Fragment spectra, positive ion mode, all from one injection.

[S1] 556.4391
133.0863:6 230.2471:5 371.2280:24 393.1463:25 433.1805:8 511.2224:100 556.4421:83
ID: Tentative composition C28H62NO9+. Elutes at 0.9 min.

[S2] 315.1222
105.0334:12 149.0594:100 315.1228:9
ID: [M+H]+ of C18H18O5, probably Diethylene glycol dibenzoate, O=C(OCCOCCOC(=O)c1ccccc1)c1ccccc1. Likely class: Benzene and substituted derivatives. Elutes at 0.7 min.
Chance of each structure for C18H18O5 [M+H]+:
89% Diethylene glycol dibenzoate, O=C(OCCOCCOC(=O)c1ccccc1)c1ccccc1
11% not listed
Peak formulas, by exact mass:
m/z 315.1228 C18H19O5+ (precursor)
m/z 149.0594 C9H9O2+ (*CCOC(=O)c1ccccc1)
m/z 105.0334 C7H5O+ benzoyl

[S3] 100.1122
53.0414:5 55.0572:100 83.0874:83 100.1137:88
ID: Composition C6H14N+; not identified further. Elutes at 0.8 min.

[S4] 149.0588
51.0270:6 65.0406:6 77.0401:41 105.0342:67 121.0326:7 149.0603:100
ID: Tentative composition C9H9O2+. Possibly formed in the source. Elutes at 0.7 min.
Peak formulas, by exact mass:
m/z 149.0603 C9H9O2+ (precursor)
m/z 105.0342 C7H5O+ (loss of C2H4O)

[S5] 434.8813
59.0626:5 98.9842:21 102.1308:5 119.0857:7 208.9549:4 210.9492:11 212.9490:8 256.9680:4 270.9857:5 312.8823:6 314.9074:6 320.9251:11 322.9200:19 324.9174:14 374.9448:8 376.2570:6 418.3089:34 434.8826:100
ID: Reads as inorganic or metal-containing ion. Elutes at 0.8 min.

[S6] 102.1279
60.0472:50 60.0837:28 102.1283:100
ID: Tentative composition C6H16N+. Elutes at 0.8 min.

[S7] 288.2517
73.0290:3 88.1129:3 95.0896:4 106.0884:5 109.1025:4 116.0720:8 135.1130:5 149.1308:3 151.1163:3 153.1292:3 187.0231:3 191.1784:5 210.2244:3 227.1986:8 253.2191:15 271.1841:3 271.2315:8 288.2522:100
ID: Composition C16H34NO3+; not identified further. A better scan would help confirm this. Elutes at 0.9 min.

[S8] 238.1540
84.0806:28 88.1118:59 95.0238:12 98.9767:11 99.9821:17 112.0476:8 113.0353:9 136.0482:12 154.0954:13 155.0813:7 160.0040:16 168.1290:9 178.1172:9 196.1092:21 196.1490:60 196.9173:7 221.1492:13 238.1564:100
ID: Small ions: 95.0238 C4H3N2O+, 88.1118 C5H14N+, 84.0806 C5H10N+. Elutes at 0.9 min.

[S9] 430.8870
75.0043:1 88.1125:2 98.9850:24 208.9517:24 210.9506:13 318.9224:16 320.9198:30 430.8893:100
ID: Reads as inorganic or metal-containing ion. Elutes at 0.8 min.

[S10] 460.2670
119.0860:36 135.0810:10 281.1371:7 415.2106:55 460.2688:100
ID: Tentative composition C26H38NO6+. Elutes at 0.6 min.
Peak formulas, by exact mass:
m/z 460.2688 C26H38NO6+ (precursor)
m/z 415.2106 C24H31O6+ (loss of C2H7N)
m/z 281.1371 C15H21O5+
m/z 135.0810 C9H11O+
m/z 119.0860 C9H11+

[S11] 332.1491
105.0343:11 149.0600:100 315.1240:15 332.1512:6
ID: [M+NH4]+ of C18H18O5, probably Diethylene glycol dibenzoate, O=C(OCCOCCOC(=O)c1ccccc1)c1ccccc1. Likely class: Benzene and substituted derivatives. Elutes at 0.6 min.
Chance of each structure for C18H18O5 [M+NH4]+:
87% Diethylene glycol dibenzoate, O=C(OCCOCCOC(=O)c1ccccc1)c1ccccc1
13% not listed
Peak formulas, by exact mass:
m/z 332.1512 C18H22NO5+ (precursor)
m/z 315.1240 C18H19O5+ (loss of NH3)
m/z 149.0600 C9H9O2+ (*CCOC(=O)c1ccccc1)
m/z 105.0343 C7H5O+ benzoyl

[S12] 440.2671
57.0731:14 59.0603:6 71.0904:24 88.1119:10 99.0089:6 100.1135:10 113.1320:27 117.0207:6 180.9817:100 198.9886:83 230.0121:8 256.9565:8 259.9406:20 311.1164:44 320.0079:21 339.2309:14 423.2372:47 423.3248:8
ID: Small ions: 113.1320 C8H17+, 99.0089 C4H3O3+, 88.1119 C5H14N+, 59.0603 C2H7N2+. Elutes at 0.9 min.

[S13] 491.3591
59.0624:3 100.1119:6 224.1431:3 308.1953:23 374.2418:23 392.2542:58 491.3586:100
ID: Tentative formulas, best first: C27H47N4O4+ (score 0.08, explains 72%). Small ions: 100.1119 C6H14N+. Elutes at 0.8 min.

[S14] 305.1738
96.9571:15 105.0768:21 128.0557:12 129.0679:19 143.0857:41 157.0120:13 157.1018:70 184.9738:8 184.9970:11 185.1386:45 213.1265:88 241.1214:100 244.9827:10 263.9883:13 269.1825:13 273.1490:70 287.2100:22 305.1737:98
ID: Ion C18H25O4+, likely [M+H]+ of C18H24O4; structure open. Elutes at 0.9 min.
Chance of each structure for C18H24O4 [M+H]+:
5% dimethyl 2-[(Z)-1-(3-methylphenyl)hex-1-enyl]propanedioate, CCCCC=C(c1cccc(C)c1)C(C(=O)OC)C(=O)OC
5% dimethyl 2-[(Z)-1-(4-methylphenyl)hex-1-enyl]propanedioate, CCCCC=C(c1ccc(C)cc1)C(C(=O)OC)C(=O)OC
90% not listed
Peak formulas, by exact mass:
m/z 305.1737 C18H25O4+ (precursor)
m/z 273.1490 C17H21O3+ (loss of CH4O)
m/z 241.1214 C16H17O2+ (loss of C2H8O2)
m/z 213.1265 C15H17O+ (loss of C3H8O3)
m/z 157.1018 C12H13+
m/z 143.0857 C11H11+

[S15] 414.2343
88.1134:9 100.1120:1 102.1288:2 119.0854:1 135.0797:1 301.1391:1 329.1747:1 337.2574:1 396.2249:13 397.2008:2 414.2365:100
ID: Ion C21H33N3NaO4+, likely [M+Na]+ of C21H33N3O4; structure open. Another ion of the same compound would help confirm this. Elutes at 0.8 min.
Peak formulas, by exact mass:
m/z 414.2365 C21H33N3NaO4+ (precursor)
m/z 396.2249 C21H31N3NaO3+ (loss of H2O)
m/z 135.0797 C9H11O+
m/z 119.0854 C9H11+
m/z 102.1288 C6H16N+
m/z 100.1120 C6H14N+
m/z 88.1134 C5H14N+

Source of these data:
Sample origin: Mus musculus
This injection: enos background: +/+; health: control; genotype: db/m; material: retina
Data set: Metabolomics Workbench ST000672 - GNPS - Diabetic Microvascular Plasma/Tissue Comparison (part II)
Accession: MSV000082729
